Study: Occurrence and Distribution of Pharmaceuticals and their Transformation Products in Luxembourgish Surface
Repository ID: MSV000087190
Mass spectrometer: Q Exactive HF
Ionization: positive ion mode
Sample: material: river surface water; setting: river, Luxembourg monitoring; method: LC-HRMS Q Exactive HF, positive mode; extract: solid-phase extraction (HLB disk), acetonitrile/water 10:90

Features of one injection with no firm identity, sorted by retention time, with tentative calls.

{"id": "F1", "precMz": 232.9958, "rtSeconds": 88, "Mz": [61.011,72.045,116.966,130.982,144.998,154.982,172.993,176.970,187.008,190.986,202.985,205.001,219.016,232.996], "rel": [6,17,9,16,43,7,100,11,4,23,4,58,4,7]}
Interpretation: Losses from the precursor: CO to 205.001, C2H2O to 190.986.

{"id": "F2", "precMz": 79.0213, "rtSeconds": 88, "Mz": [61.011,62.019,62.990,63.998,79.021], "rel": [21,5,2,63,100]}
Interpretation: Best structure, with high confidence: Dimethyl sulfoxide, C[S+](C)[O-] (C2H6OS, [M+H]+).
Peaks:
  61.011: C2H5S+ (loss of H2O)
  79.021: C2H7OS+ (precursor)
Ranked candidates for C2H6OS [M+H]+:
  Dimethyl sulfoxide, C[S+](C)[O-]: 90%
  other: 10%

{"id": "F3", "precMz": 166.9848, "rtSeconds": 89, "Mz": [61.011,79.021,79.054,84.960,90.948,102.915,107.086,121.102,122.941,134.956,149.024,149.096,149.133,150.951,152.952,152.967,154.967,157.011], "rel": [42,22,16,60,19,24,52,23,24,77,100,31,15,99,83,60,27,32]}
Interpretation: Likely inorganic or metal-containing ion. This scan alone may not settle the call.

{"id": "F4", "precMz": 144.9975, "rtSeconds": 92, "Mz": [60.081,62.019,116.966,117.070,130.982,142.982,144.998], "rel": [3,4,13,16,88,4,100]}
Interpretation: Likely inorganic or metal-containing ion.

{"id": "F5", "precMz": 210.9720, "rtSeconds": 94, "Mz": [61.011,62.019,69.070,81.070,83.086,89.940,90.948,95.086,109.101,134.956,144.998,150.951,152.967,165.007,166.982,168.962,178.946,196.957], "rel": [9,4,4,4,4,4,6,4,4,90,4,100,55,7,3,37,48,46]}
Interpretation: Likely inorganic or metal-containing ion.

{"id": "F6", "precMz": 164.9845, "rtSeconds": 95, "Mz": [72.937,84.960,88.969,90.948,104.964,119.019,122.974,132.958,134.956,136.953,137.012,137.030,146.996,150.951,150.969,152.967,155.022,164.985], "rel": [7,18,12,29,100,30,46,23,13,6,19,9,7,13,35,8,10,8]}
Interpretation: Likely inorganic or metal-containing ion.

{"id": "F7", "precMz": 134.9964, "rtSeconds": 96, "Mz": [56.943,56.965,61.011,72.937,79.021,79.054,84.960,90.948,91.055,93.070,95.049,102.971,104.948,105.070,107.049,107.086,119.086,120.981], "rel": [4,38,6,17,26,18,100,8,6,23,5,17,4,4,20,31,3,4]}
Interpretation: Losses from the precursor: CH4O to 102.971.

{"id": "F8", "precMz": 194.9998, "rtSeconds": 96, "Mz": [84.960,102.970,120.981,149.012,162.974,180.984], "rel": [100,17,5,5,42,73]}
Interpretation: Likely inorganic or metal-containing ion.

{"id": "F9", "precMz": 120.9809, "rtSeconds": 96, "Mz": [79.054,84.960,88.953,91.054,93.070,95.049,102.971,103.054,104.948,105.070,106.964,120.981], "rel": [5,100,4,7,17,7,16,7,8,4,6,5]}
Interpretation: Likely inorganic or metal-containing ion.

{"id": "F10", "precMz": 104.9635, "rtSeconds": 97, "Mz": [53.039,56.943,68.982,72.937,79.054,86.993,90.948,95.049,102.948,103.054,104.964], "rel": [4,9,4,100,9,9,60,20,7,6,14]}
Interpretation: Reads as iron adduct ion (FeCH5O2+).

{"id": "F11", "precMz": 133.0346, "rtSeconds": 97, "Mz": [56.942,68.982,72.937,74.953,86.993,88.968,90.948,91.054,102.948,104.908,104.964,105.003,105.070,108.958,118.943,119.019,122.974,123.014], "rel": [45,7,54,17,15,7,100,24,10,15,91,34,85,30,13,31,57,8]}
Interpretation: Reads as magnesium adduct ion (MgC3H9O4+). This scan alone may not settle the call.

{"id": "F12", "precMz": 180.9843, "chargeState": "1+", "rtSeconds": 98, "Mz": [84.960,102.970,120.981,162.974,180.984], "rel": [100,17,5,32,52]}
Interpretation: Likely inorganic or metal-containing ion.

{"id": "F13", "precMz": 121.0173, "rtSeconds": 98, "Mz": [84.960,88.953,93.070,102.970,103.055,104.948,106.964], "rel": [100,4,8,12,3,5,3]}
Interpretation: Likely inorganic or metal-containing ion.

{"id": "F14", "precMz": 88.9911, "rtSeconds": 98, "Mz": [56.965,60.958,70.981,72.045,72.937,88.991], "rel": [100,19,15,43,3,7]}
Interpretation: Likely inorganic or metal-containing ion. This scan alone may not settle the call.

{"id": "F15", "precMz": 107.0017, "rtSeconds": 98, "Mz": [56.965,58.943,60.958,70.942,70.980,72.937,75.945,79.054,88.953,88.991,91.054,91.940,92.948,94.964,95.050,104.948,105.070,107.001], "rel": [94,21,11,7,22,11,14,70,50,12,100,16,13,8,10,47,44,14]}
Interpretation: Likely inorganic or metal-containing ion. This scan alone may not settle the call.

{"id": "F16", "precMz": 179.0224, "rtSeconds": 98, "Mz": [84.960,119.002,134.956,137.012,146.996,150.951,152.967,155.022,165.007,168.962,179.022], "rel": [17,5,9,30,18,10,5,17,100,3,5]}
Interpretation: Reads as calcium adduct ion (CaC4H11O5+).

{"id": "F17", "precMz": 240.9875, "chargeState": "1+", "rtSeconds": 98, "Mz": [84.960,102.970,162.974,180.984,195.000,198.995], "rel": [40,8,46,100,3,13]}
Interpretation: Likely inorganic or metal-containing ion.

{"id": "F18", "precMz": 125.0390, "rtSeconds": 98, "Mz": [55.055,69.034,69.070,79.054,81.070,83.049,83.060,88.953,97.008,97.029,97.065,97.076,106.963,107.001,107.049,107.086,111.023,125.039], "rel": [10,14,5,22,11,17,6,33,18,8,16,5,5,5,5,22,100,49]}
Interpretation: Reads as aluminium adduct ion (AlC2H10O4+). This scan alone may not settle the call.

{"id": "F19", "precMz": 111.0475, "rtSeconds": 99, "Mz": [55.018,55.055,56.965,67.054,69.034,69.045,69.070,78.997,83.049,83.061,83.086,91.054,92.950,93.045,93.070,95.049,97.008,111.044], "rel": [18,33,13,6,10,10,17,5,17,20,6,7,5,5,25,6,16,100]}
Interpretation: No annotation.

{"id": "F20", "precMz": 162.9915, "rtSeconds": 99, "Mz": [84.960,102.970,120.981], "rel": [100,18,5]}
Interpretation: Likely metal adduct ion.

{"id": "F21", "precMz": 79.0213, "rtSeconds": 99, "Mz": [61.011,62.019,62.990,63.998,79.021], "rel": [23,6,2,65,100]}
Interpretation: Best structure, with high confidence: Dimethyl sulfoxide, C[S+](C)[O-] (C2H6OS, [M+H]+).
Peaks:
  61.011: C2H5S+ (loss of H2O)
  79.021: C2H7OS+ (precursor)
Ranked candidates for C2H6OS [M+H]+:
  Dimethyl sulfoxide, C[S+](C)[O-]: 90%
  other: 10%

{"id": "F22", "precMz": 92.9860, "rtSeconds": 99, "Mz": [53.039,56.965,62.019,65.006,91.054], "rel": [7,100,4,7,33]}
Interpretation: Losses from the precursor: 2 H2O to 56.965.

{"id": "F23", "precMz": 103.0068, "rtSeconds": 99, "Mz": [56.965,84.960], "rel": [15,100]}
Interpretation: Reads as calcium adduct ion (CaC2H7O2+).

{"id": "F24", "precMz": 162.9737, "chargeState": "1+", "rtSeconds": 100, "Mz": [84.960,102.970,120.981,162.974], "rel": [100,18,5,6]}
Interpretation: Likely inorganic or metal-containing ion.

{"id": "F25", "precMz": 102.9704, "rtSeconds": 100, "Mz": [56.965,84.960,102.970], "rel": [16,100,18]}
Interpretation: Likely inorganic or metal-containing ion.
